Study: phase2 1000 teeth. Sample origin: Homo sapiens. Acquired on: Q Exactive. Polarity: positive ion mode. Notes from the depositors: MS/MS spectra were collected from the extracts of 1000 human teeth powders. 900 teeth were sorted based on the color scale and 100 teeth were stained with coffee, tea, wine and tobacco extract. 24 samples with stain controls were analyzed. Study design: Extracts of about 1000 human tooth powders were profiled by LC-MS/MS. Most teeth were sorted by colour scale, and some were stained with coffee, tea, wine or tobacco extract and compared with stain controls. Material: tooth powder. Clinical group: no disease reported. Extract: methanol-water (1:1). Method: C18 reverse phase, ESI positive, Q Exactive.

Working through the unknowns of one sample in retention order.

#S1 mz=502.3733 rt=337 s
<89.0598, 100>|<133.0859, 71>|<359.2065, 56> [C18H31O7+]|<121.0648, 55> [C8H9O+]|<165.0910, 43> [C10H13O2+]|<291.2316, 41>|<485.3472, 33> [C27H49O7+ (NH3 lost)]|<247.2055, 24> [C17H27O+]|<85.1013, 22> [C6H13+]|<177.1123, 20>
Best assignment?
[M+NH4]+ of C27H48O7; a weak lead is CCCCCCCCCc1ccc(OCCOCCOCCOCCOCCOCCO)cc1 or something close to it. Class: Benzene and substituted derivatives.
Chance of each structure for C27H48O7 [M+NH4]+: CCCCCCC(C)(C)c1ccc(OCCOCCOCCOCCOCCOCCO)cc1: 0.21; CCCCCCCCCc1ccc(OCCOCCOCCOCCOCCOCCO)cc1: 0.14; something else: 0.65

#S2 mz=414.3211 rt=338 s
<271.1539, 100> [C14H23O5+]|<121.0648, 59> [C8H9O+]|<133.0648, 46> [C9H9O+]|<89.0598, 43>|<165.0911, 41> [C10H13O2+]|<247.1329, 25>|<133.0859, 25>|<85.1013, 17> [C6H13+]|<97.0649, 15> [C6H9O+]|<119.0856, 13> [C9H11+]
Annotation?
Likely formula C23H40O5 ([M+NH4]+, ion C23H44NO5+).
Chance of each structure for C23H40O5 [M+NH4]+: CCCCCCC(C)(C)c1ccc(OCCOCCOCCOCCO)cc1: 0.30; something else: 0.70

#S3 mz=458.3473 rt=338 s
<315.1801, 100> [C16H27O6+]|<89.0598, 93>|<121.0648, 83> [C8H9O+]|<133.0860, 74>|<165.0911, 53> [C10H13O2+]|<441.3214, 35> [C25H45O6+ (NH3 lost)]|<291.2317, 27>|<209.1174, 23> [C12H17O3+]|<85.1013, 23> [C6H13+]|<247.2056, 17> [C17H27O+]
Identity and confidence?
[M+NH4]+ of C25H44O6; a weak lead is CCCCCCCCCc1ccc(OCCOCCOCCOCCOCCO)cc1 or something close to it. Class: Benzene and substituted derivatives.
Chance of each structure for C25H44O6 [M+NH4]+: CCCCCCC(C)(C)c1ccc(OCCOCCOCCOCCOCCO)cc1: 0.28; CCCCCCCCCc1ccc(OCCOCCOCCOCCOCCO)cc1: 0.14; something else: 0.58

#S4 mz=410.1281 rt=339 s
<105.0699, 100> [C8H9+]|<410.1286, 85> [C21H26Cl2NO3+ (precursor)]|<217.0184, 44> [C10H11Cl2O+]|<356.1413, 11> [C21H23ClNO2+ (H3ClO lost)]|<260.0238, 6> [C11H12Cl2NO2+]|<181.0415, 6> [C10H10ClO+]|<153.0467, 6> [C9H10Cl+]
Best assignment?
Likely formula C21H25Cl2NO3 ([M+H]+, ion C21H26Cl2NO3+).

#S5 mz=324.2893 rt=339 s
<324.2907, 100> [C20H38NO2+ (precursor)]|<95.0856, 52> [C7H11+]|<81.0701, 45> [C6H9+]|<307.2627, 33> [C20H35O2+ (NH3 lost)]|<109.1013, 25> [C8H13+]|<306.2783, 24> [C20H36NO+ (H2O lost)]|<83.0857, 20> [C6H11+]|<93.0700, 15> [C7H9+]|<245.2259, 15> [C18H29+ (C2H9NO2 lost)]|<121.1012, 15> [C9H13+]
Identity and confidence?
Likely formula C20H37NO2 ([M+H]+, ion C20H38NO2+).

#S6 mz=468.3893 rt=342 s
<89.0598, 100>|<283.1749, 74> [C12H27O7+]|<133.0860, 73>|<177.1124, 23>|<195.1227, 7> [C8H19O5+]|<296.3221, 5>|<239.1487, 5> [C10H23O6+]
What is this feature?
Likely formula C24H50O7 ([M+NH4]+, ion C24H54NO7+). Class: Organooxygen compounds.
Chance of each structure for C24H50O7 [M+NH4]+: Hexaethylene glycol monododecyl ether, CCCCCCCCCCCCOCCOCCOCCOCCOCCOCCO: 0.38; CCCCCCCCCCC(C)OCCOCCOCCOCCOCCOCCO (in silico): 0.05; something else: 0.57

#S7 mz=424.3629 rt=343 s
<89.0598, 100>|<239.1489, 87> [C10H23O6+]|<133.0859, 71>|<90.9766, 17>|<407.3370, 14> [C22H47O6+ (NH3 lost)]|<177.1121, 13>|<220.9345, 12>|<151.0968, 9> [C6H15O4+]|<383.1311, 5>
Best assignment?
[M+NH4]+ of C22H46O6; probably Laureth-5, CCCCCCCCCCCCOCCOCCOCCOCCOCCO or a near isomer. Class: Organooxygen compounds.
Chance of each structure for C22H46O6 [M+NH4]+: Laureth-5, CCCCCCCCCCCCOCCOCCOCCOCCOCCO: 0.48; CCCCCCCCCCC(C)OCCOCCOCCOCCOCCO: 0.17; CCCCCCCCCC(CC)OCCOCCOCCOCCOCCO: 0.09; CCCCCCCC(CCCC)OCCOCCOCCOCCOCCO: 0.04; something else: 0.22

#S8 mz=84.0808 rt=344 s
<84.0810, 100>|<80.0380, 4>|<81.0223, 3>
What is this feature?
Tentative composition C5H10N+. This scan alone may not settle the call.

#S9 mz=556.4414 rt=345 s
<89.0598, 100> [C4H9O2+]|<133.0860, 55> [C6H13O3+]|<177.1120, 16> [C8H17O4+]|<85.1014, 16> [C6H13+]|<539.4166, 11> [C28H59O9+ (NH3 lost)]|<117.0912, 7> [C6H13O2+]|<257.2474, 5> [C16H33O2+]|<371.2278, 5> [C16H35O9+]|<90.9766, 5>|<87.0442, 5> [C4H7O2+]
What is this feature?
[M+NH4]+ of C28H58O9; a weak lead is Octaethylene glycol monododecyl ether, CCCCCCCCCCCCOCCOCCOCCOCCOCCOCCOCCOCCO or something close to it. Class: Organooxygen compounds.
Chance of each structure for C28H58O9 [M+NH4]+: Octaethylene glycol monododecyl ether, CCCCCCCCCCCCOCCOCCOCCOCCOCCOCCOCCOCCO: 0.58; something else: 0.42

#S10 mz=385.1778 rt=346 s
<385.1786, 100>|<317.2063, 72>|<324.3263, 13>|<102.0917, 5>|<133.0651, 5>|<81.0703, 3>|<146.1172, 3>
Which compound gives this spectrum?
Tentative composition C21H30KO4+. This ion alone may not settle the call.

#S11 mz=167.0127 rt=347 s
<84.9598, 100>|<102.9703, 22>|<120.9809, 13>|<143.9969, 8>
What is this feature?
Likely inorganic or metal-containing ion.

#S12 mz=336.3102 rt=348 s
<89.0598, 100>|<151.0966, 86> [C6H15O4+]|<319.2838, 33> [C18H39O4+ (NH3 lost)]|<133.0860, 32>|<85.1014, 17> [C6H13+]|<107.0704, 7> [C4H11O3+]
Best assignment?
[M+NH4]+ of C18H38O4; probably Triethylene Glycol Monododecyl Ether, CCCCCCCCCCCCOCCOCCOCCO or a near isomer. Class: Organooxygen compounds.
Chance of each structure for C18H38O4 [M+NH4]+: Triethylene Glycol Monododecyl Ether, CCCCCCCCCCCCOCCOCCOCCO: 0.72; 2-[2-[2-(10-methylundecoxy)ethoxy]ethoxy]ethanol, CC(C)CCCCCCCCCOCCOCCOCCO: 0.06; 2-[2-[2-(3-methylundecoxy)ethoxy]ethoxy]ethanol, CCCCCCCCC(C)CCOCCOCCOCCO: 0.05; 2-[2-[2-(9-methylundecoxy)ethoxy]ethoxy]ethanol, CCC(C)CCCCCCCCOCCOCCOCCO: 0.04; 2-[2-[2-(5-methylundecoxy)ethoxy]ethoxy]ethanol, CCCCCCC(C)CCCCOCCOCCOCCO: 0.03; something else: 0.10

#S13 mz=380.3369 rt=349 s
<89.0598, 100>|<363.3109, 57> [C20H43O5+ (NH3 lost)]|<195.1228, 57> [C8H19O5+]|<133.0860, 44>|<177.1119, 14>|<85.1013, 13> [C6H13+]|<107.0701, 8> [C4H11O3+]|<151.0967, 6> [C6H15O4+]|<257.2474, 4>
What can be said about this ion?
[M+NH4]+ of C20H42O5; probably 3,6,9,12-Tetraoxatetracosan-1-ol, CCCCCCCCCCCCOCCOCCOCCOCCO or a near isomer. Class: Organooxygen compounds.
Chance of each structure for C20H42O5 [M+NH4]+: 3,6,9,12-Tetraoxatetracosan-1-ol, CCCCCCCCCCCCOCCOCCOCCOCCO: 0.83; 2-[2-[2-[2-(3-methylundecoxy)ethoxy]ethoxy]ethoxy]ethanol, CCCCCCCCC(C)CCOCCOCCOCCOCCO: 0.06; something else: 0.11

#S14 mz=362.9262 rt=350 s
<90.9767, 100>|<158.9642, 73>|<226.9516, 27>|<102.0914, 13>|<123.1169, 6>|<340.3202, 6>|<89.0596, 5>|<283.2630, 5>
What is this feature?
Probably not a sample metabolite as such: salt cluster ion, C2H9O10SNa6+.

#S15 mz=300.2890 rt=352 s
<300.2893, 100> [C18H38NO2+ (precursor)]|<283.2629, 72> [C18H35O2+ (NH3 lost)]|<282.2789, 23> [C18H36NO+ (H2O lost)]|<95.0856, 17> [C7H11+]|<85.1013, 14> [C6H13+]|<109.1012, 9> [C8H13+]|<81.0701, 9> [C6H9+]|<83.0857, 7> [C6H11+]|<97.1012, 5> [C7H13+]|<123.1168, 4> [C9H15+]
What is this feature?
[M+H]+ of C18H37NO2; probably Palmitoylethanolamide, CCCCCCCCCCCCCCCC(=O)NCCO or a near isomer. Class: Organonitrogen compounds.
Chance of each structure for C18H37NO2 [M+H]+: Palmitoylethanolamide, CCCCCCCCCCCCCCCC(=O)NCCO: 0.76; 2-aminoethyl hexadecanoate, CCCCCCCCCCCCCCCC(=O)OCCN: 0.04; something else: 0.20
